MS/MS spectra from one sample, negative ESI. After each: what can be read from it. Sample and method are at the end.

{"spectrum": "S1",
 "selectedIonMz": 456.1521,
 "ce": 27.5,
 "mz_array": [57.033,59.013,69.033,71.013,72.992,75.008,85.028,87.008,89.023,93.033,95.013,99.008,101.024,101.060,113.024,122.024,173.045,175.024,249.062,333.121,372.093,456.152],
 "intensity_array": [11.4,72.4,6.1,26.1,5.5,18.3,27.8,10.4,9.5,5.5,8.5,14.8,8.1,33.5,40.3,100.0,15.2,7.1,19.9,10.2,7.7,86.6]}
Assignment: Ion C20H26NO11-, likely [M-H]- of C20H27NO11; structure open.

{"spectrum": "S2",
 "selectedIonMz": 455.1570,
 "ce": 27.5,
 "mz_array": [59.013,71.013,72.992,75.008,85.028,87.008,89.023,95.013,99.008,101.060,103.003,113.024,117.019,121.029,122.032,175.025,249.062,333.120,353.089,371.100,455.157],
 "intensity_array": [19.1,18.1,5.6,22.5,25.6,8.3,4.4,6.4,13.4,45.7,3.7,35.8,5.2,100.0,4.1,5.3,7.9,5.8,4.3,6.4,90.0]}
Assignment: Tentative formulas, best first: C22H23N4O7- (87% of fragment height).

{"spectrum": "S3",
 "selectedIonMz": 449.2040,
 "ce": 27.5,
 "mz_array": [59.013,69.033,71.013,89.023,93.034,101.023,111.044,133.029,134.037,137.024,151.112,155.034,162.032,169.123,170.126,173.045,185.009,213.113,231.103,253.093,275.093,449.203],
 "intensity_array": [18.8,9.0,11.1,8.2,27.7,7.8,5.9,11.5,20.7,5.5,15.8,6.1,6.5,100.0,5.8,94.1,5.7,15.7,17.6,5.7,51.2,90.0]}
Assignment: Tentative formulas, best first: C21H29N4O7- (94% of fragment height).

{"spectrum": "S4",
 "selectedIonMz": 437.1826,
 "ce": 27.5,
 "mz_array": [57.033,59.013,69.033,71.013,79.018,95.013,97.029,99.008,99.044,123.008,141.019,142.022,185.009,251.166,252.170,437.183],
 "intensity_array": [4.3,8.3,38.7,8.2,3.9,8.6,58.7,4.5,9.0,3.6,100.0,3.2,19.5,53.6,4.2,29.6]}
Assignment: Tentative formulas, best first: C23H25N4O5- (91% of fragment height).

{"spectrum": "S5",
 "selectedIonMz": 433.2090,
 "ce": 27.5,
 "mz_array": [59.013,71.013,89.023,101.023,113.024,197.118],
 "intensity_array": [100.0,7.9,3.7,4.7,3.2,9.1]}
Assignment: The ion is C20H33O10-.

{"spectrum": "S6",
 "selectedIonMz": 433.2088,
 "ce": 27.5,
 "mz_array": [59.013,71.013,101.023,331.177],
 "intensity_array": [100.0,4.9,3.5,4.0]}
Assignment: The ion is C20H33O10-.

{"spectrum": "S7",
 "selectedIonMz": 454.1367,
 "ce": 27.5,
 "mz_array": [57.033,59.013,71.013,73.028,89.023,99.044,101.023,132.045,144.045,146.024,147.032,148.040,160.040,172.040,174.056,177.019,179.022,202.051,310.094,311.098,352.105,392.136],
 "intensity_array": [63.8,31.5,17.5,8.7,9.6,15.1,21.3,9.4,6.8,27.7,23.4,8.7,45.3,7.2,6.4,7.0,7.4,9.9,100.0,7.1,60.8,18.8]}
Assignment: Not annotated.

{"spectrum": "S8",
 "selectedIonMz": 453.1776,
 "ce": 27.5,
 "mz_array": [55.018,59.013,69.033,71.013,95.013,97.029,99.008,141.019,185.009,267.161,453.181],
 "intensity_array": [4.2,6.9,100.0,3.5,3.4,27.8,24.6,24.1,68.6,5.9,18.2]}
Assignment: Tentative formulas, best first: C23H25N4O6- (90% of fragment height).

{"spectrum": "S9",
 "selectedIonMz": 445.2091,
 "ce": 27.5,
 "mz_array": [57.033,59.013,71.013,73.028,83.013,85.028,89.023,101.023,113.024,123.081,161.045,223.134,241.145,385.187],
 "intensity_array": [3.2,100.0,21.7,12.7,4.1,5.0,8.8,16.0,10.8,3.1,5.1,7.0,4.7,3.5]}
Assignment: Ion C21H33O10-, likely [M-H]- of C21H34O10; structure open.

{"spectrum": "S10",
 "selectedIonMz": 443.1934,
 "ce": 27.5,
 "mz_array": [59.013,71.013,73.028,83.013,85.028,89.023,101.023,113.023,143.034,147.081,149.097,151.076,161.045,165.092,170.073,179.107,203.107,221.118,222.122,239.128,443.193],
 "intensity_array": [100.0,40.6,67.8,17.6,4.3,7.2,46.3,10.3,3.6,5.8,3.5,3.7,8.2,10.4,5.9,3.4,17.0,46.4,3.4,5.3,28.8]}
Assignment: Tentative formulas, best first: C22H27N4O6- (98% of fragment height).

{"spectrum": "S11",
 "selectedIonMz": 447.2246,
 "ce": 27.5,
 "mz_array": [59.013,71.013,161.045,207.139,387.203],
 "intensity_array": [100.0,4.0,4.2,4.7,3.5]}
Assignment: Tentative formulas, best first: C22H31N4O6- (87% of fragment height).

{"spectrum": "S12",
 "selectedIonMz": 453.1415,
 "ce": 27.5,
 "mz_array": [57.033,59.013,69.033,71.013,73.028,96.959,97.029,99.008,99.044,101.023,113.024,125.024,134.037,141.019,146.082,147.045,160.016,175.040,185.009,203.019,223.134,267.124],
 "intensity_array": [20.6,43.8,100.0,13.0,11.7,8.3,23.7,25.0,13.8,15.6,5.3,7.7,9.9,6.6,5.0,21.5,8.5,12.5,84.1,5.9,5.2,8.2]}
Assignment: Tentative formulas, best first: C22H21N4O7- (97% of fragment height).

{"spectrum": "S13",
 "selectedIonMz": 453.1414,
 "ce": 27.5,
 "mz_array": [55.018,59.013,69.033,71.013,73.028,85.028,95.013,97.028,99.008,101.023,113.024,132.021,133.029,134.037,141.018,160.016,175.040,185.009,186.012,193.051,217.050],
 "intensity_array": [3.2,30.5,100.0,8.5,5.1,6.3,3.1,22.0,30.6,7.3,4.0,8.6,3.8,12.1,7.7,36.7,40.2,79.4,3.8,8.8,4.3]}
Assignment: Tentative formulas, best first: C22H21N4O7- (98% of fragment height).

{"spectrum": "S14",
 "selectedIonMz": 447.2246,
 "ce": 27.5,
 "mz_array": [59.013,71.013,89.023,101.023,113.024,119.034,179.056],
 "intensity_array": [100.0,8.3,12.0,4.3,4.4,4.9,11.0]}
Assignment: Tentative formulas, best first: C22H31N4O6- (97% of fragment height).

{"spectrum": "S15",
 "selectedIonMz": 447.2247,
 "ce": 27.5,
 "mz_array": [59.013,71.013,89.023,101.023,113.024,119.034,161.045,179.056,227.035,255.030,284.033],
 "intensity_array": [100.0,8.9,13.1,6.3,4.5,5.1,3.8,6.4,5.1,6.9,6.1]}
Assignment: Tentative formulas, best first: C22H31N4O6- (78% of fragment height).

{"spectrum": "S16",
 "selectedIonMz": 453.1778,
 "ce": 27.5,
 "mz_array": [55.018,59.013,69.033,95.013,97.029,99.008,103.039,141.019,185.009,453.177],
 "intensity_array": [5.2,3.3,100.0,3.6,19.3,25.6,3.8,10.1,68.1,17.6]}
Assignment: Tentative formulas, best first: C23H25N4O6- (91% of fragment height). If right, neutral C23H26N4O6, [M-H]-.

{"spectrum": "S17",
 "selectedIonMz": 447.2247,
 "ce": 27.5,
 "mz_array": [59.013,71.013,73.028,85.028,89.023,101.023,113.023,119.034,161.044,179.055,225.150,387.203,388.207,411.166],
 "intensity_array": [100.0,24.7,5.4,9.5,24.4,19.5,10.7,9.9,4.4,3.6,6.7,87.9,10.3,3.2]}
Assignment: Tentative formulas, best first: C22H31N4O6- (90% of fragment height). Neutral losses: C2H4O2 to 387.203.

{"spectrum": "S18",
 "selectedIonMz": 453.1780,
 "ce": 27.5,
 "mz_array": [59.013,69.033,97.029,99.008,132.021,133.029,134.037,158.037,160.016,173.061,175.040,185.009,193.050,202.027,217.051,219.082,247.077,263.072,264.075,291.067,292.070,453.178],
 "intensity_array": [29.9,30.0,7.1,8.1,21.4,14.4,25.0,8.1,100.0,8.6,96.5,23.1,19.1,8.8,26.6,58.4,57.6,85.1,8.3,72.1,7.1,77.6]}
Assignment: Tentative formulas, best first: C23H25N4O6- (100% of fragment height). If right, neutral C23H26N4O6, [M-H]-. Assuming C23H25N4O6-: main product ions: 291.067 C18H11O4-, 263.072 C17H11O3-, 247.077 C17H11O2-, 219.082 C16H11O-, 217.051 C12H9O4-, 193.050 C10H9O4-, 185.009 C7H5O6-, 175.040 C10H7O3-, 173.061 C11H9O2-, 134.037 C6H4N3O-, 133.029 C8H5O2-.

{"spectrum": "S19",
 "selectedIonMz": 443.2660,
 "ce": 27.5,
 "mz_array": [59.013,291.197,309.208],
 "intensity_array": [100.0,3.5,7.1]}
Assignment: Tentative formulas, best first: C24H35N4O4- (100% of fragment height).

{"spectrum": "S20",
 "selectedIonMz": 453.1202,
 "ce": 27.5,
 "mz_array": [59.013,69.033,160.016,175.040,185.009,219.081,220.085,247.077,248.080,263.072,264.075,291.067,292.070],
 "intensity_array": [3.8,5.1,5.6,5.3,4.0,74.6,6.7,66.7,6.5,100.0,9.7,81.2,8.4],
 "assignment": ["","","","C10H7O3-","C7H5O6-","C16H11O-","","C17H11O2-","","C17H11O3-","","C18H11O4-",""]}
Assignment: Ion formula probably C24H21O9-.
Structure candidates for C24H22O9 [M-H]-, most likely first: O=C1OCc2cc(O)c(OC3OC(CO)C(O)C(O)C3O)c3c(-c4ccccc4)ccc1c23 (0.25); not listed (0.75)

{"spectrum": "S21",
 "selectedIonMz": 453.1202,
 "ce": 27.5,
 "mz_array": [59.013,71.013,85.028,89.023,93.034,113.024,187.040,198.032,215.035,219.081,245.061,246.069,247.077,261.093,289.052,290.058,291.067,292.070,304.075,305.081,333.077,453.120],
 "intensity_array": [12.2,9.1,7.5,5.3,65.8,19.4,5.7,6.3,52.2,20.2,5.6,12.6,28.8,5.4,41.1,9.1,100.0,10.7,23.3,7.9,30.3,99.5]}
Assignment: Tentative formulas, best first: C25H17N4O5- (96% of fragment height). Neutral losses: C6H10O5 to 291.067.

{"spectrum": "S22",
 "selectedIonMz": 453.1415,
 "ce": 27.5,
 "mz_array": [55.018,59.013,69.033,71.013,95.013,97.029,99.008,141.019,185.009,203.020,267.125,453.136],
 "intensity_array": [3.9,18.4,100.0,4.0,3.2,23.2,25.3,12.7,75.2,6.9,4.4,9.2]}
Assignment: Tentative formulas, best first: C22H21N4O7- (92% of fragment height).

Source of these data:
Study organism: Musa balbisiana
Mass spectrometer: Q Exactive
Study: Reference metabolome of Musa balbisiana, several tissues, redundant spectra removed
